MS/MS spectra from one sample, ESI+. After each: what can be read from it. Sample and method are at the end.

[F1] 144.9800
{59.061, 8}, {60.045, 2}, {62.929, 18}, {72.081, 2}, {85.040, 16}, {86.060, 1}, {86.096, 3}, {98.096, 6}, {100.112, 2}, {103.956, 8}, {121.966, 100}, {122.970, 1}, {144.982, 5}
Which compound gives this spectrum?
Reads as inorganic or metal-containing ion. This scan alone may not settle the call. Confidence 0.78. RT = 5.7 min

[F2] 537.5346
{80.948, 3}, {281.294, 29} = C18H37N2+, {281.324, 1}, {282.278, 100} = C18H36NO+, {283.282, 7}, {299.305, 22} = C18H39N2O+, {299.336, 1}, {300.309, 1}, {310.307, 1}, {497.279, 3}, {537.539, 5} = precursor
Annotation?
Tentatively N-[2-(hexadecanoylamino)ethyl]hexadecanamide, CCCCCCCCCCCCCCCC(=O)NCCNC(=O)CCCCCCCCCCCCCCC or a related isomer (C34H68N2O2, [M+H]+). Likely class: Fatty Acyls. Confidence 0.68. RT = 5.7 min.
Possible structures for C34H68N2O2 [M+H]+ (probability): 0.68 N-[2-(hexadecanoylamino)ethyl]hexadecanamide, CCCCCCCCCCCCCCCC(=O)NCCNC(=O)CCCCCCCCCCCCCCC; 0.32 something else

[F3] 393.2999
{57.070, 30} = C4H9+, {69.070, 18} = C5H9+, {73.029, 18} = C3H5O2+, {80.948, 19}, {81.070, 9} = C6H9+, {89.060, 9}, {107.086, 9} = C8H11+, {116.053, 25}, {135.080, 8} = C9H11O+, {149.023, 23} = C8H5O3+, {150.027, 8}, {172.116, 40}, {177.128, 21} = C12H17O+, {361.274, 100} = C23H37O3+ (CH4O lost)
Best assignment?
Composition C24H41O4+; not identified further. This scan alone may not settle the call. Confidence 0.93. RT = 5.7 min

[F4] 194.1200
{58.066, 18} = C3H8N+, {87.044, 2}, {89.060, 15}, {107.049, 2} = C7H7O+ (C4H9NO lost), {133.086, 3}, {135.044, 50} = C8H7O2+ (C3H9N lost), {135.091, 3}, {135.117, 3} = C10H15+ (CHNO2 lost), {136.048, 2}, {136.086, 2}, {151.097, 2}, {152.082, 2}, {152.118, 2}, {194.117, 100} = precursor
Identity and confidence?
C11H16NO2+; most likely C11H15NO2 as [M+H]+. No structure assigned. Confidence 0.89. RT = 5.8 min

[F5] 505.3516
{53.020, 3}, {64.978, 4}, {73.029, 30} = C3H5O2+, {80.948, 6}, {89.060, 33}, {133.086, 19}, {140.928, 5}, {184.889, 6}, {195.099, 17}, {260.206, 4}, {265.022, 4}, {329.307, 4}, {451.918, 5}, {505.349, 100} = precursor
What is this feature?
Tentative composition C30H49O6+. Confidence 0.55. RT = 5.8 min

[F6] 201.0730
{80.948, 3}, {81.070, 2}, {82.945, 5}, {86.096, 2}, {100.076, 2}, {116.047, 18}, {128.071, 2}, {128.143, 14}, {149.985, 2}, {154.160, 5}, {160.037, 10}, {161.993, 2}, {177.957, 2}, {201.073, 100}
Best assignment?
Reads as inorganic or metal-containing ion. This scan alone may not settle the call. Confidence 0.78. RT = 5.8 min

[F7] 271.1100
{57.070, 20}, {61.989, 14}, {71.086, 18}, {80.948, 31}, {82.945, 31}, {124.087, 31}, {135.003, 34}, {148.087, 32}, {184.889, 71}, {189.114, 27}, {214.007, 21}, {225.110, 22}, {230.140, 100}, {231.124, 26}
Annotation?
Low-mass fragments fit 71.086 C5H11+, 57.070 C4H9+. RT = 5.8 min

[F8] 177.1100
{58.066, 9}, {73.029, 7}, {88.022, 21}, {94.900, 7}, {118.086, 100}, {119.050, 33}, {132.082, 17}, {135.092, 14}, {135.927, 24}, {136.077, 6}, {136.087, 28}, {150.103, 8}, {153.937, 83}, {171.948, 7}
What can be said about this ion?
Low-mass fragments fit 118.086 C5H12NO2+, 58.066 C3H8N+. RT = 5.8 min

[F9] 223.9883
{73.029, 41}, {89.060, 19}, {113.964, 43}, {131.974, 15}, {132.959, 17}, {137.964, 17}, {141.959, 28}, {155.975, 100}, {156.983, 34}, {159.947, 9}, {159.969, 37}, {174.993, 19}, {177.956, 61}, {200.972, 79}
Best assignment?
Reads as inorganic or metal-containing ion. Confidence 0.80. RT = 5.8 min

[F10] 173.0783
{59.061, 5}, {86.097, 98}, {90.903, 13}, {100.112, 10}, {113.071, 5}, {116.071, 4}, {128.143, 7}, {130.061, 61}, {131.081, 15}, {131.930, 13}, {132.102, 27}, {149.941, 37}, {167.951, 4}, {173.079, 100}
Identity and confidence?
Low-mass fragments fit 131.081 C5H11N2O2+. RT = 5.8 min

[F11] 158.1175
{56.050, 22} = C3H6N+, {57.071, 10} = C4H9+, {59.061, 15}, {69.070, 13} = C5H9+ (C3H7NO2 lost), {70.065, 16} = C4H8N+ (C4H8O2 lost), {72.081, 40} = C4H10N+ (C4H6O2 lost), {86.097, 45} = C5H12N+ (C3H4O2 lost), {90.977, 57}, {99.081, 8} = C6H11O+ (C2H5NO lost), {102.055, 14} = C4H8NO2+ (C4H8 lost), {102.091, 24} = C5H12NO+ (C3H4O lost), {112.112, 100} = C7H14N+ (CH2O2 lost), {116.071, 9} = C5H10NO2+ (C3H6 lost), {158.117, 45} = precursor
Annotation?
C8H16NO2+; most likely C8H15NO2 as [M+H]+. No structure assigned. Likely class: Carboxylic acids and derivatives. Confidence 0.87. RT = 5.8 min

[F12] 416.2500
{73.029, 70} = C3H5O2+, {80.948, 39}, {82.945, 3}, {87.044, 4} = C4H7O2+, {89.060, 100} = C4H9O2+, {117.054, 3}, {119.085, 3}, {133.086, 60} = C6H13O3+, {177.112, 17} = C8H17O4+, {184.889, 6}, {205.107, 4} = C9H17O5+, {371.229, 20} = C16H35O9+ (CH3NO lost), {399.221, 3}, {416.245, 3} = precursor
Annotation?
C17H38NO10+; most likely C17H34O10 as [M+NH4]+. No structure assigned. Likely class: Carboxylic acids and derivatives. Confidence 0.88. RT = 5.8 min.
Possible structures for C17H34O10 [M+NH4]+ (probability): 0.21 O=COCCOCCOCCOCCOCCOCCOCCOCCO (in silico); 0.79 something else

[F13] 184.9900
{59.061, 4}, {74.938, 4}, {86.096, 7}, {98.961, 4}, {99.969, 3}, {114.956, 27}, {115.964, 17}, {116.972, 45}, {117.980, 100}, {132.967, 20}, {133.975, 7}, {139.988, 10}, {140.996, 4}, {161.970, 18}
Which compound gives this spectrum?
Reads as inorganic or metal-containing ion. Confidence 0.80. RT = 5.8 min

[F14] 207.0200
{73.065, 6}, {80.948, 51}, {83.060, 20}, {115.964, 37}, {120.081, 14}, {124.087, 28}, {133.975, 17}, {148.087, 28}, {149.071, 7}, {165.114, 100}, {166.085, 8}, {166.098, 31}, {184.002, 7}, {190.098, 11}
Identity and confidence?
No confident match or formula. RT = 5.8 min

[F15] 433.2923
{50.000, 3}, {59.982, 3}, {80.948, 9}, {87.044, 6} = C4H7O2+, {89.060, 100}, {90.976, 5}, {133.086, 68}, {177.112, 21}, {178.845, 4}, {401.266, 29} = C23H38NaO4+ (CH4O lost), {403.282, 7} = C23H40NaO4+ (CH2O lost), {415.255, 20}, {433.293, 86} = precursor
What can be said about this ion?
Tentative composition C24H42NaO5+. Confidence 0.57. RT = 5.8 min

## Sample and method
Source given for the study: environmental samples
Instrument: Q Exactive
Preparation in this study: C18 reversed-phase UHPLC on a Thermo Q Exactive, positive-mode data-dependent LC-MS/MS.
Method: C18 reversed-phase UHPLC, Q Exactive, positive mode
Project: EMP 500 Metabolomics
Tags: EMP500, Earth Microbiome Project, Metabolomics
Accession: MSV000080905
